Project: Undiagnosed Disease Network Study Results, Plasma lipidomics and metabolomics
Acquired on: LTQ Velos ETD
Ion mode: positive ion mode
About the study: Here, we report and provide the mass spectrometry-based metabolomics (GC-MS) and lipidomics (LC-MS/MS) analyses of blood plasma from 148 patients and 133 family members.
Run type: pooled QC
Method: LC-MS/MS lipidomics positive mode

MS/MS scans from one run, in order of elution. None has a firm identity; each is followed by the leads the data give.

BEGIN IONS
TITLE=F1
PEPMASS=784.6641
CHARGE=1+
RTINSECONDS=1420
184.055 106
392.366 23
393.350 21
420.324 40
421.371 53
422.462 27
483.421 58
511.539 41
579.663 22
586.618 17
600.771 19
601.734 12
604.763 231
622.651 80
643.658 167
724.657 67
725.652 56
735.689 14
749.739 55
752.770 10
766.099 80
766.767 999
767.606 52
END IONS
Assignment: Tentative composition C46H90NO8+. A better scan would help confirm this. Some main peaks are unassigned, so the spectrum may be mixed.

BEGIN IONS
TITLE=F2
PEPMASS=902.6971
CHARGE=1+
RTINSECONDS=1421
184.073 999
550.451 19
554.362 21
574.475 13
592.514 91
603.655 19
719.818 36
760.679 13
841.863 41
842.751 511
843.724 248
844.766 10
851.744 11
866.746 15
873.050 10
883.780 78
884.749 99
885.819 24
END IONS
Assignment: Likely the lipid PC O-46:7 (C54H96NO7P, [M+H]+).
Annotated peaks: m/z 184.073 C5H15NO4P+

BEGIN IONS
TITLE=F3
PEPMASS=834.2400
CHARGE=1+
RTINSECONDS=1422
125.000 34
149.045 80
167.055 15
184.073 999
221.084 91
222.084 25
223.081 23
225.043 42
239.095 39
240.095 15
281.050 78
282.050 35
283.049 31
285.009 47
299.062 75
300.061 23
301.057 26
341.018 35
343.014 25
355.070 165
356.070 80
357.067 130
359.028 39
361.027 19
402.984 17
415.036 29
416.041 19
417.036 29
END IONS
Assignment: Likely siloxane background ion. A better scan would help confirm this.

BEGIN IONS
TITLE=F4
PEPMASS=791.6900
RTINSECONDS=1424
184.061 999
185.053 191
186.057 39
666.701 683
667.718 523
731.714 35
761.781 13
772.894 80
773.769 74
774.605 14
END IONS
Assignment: Tentative composition C45H94N2O6P+. The selected precursor is its M+2 isotope peak.

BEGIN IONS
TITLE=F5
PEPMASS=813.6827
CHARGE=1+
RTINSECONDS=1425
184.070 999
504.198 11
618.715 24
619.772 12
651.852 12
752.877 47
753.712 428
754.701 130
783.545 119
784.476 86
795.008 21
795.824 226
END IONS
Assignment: Ion formula C47H94N2O6P+; adduct and structure open.

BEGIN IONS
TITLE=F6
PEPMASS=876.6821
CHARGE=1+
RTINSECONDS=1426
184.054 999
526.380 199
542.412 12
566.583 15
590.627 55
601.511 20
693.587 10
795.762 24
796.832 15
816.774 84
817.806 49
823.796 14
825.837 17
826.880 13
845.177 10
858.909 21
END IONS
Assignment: Tentative composition C52H95NO7P+. A better scan would help confirm this.

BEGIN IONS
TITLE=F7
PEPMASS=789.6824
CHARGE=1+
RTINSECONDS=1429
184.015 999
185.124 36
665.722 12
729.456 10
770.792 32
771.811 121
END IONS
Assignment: Tentatively the lipid SM 40:0;O2 (C45H93N2O6P, [M+H]+).
Annotated peaks: m/z 184.015 C7H7NO3P+

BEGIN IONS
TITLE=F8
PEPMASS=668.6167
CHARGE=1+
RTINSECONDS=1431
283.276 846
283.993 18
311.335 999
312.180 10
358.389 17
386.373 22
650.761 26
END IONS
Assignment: Tentative composition C41H82NO5+. Some main peaks are unassigned, so the spectrum may be mixed.

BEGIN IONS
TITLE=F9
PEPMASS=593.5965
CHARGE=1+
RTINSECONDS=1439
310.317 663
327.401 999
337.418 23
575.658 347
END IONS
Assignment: Tentative composition C38H77N2O2+. A better scan would help confirm this. Some main peaks are unassigned, so the spectrum may be mixed.

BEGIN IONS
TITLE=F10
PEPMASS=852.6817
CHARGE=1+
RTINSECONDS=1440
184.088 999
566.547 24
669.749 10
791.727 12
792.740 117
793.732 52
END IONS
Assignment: Likely the lipid PC O-42:4 (C50H94NO7P, [M+H]+). A better scan would help confirm this.

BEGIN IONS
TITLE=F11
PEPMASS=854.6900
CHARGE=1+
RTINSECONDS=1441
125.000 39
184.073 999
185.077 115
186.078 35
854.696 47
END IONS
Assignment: Tentatively the lipid PC O-42:4 (C50H94NO7P, [M+H]+). The selected precursor is its M+2 isotope peak.

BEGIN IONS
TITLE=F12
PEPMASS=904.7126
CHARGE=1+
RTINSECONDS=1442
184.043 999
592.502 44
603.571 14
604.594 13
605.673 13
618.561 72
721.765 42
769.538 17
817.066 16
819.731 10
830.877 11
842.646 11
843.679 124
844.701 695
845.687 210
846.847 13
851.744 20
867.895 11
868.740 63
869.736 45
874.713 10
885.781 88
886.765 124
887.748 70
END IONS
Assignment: Tentative composition C54H99NO7P+. A better scan would help confirm this.

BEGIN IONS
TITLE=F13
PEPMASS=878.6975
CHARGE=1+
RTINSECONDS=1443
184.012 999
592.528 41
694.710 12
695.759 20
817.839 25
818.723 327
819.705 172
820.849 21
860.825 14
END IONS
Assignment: Tentative composition C52H97NO7P+. A better scan would help confirm this.

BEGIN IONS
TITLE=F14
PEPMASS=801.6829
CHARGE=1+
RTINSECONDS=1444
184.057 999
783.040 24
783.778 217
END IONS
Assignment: Tentative composition C46H94N2O6P+. Some main peaks are unassigned, so the spectrum may be mixed.

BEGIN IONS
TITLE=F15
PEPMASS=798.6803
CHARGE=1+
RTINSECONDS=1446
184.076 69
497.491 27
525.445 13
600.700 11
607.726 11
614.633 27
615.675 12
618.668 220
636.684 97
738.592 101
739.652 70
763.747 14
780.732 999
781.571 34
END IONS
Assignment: Ion formula C47H92NO8+; adduct and structure open. A better scan would help confirm this.

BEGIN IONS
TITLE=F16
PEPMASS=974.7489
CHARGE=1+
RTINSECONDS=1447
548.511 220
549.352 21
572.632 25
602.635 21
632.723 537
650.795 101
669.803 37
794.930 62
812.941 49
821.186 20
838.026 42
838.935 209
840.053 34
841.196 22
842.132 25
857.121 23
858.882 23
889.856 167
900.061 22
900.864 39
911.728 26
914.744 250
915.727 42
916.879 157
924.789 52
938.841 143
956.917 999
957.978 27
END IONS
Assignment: Tentative composition C54H104NO13+. A better scan would help confirm this.

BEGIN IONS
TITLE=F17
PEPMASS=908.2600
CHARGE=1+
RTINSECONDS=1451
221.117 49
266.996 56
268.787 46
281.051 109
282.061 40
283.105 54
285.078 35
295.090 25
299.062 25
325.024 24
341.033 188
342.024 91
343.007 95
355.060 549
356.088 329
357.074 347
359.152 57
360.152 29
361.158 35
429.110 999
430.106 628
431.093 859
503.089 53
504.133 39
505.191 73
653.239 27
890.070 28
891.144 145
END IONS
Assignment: Likely siloxane background ion. A better scan would help confirm this.

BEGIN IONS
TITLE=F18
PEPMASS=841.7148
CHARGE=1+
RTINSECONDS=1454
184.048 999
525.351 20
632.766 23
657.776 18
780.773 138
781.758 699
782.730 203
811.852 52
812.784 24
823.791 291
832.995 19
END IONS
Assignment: Tentative composition C49H98N2O6P+. A better scan would help confirm this.

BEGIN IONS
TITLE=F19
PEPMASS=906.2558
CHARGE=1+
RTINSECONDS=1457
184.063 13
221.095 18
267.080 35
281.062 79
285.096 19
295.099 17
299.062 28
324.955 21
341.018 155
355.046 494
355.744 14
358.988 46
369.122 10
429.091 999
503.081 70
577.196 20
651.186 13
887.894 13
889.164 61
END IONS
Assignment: Likely siloxane background ion. A better scan would help confirm this.
